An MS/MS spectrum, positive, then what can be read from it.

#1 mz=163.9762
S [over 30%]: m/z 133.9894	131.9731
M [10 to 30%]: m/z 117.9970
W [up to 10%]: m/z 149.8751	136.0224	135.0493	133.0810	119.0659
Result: Likely inorganic or metal-containing ion. A better scan would help confirm this. Retention time: 1042 s.

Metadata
Source: Homo sapiens
Mass spectrometer: LTQ Orbitrap Velos (Thermo Scientific)
Preparation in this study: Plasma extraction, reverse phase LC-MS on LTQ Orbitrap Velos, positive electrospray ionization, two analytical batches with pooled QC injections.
Material: maternal plasma
Study: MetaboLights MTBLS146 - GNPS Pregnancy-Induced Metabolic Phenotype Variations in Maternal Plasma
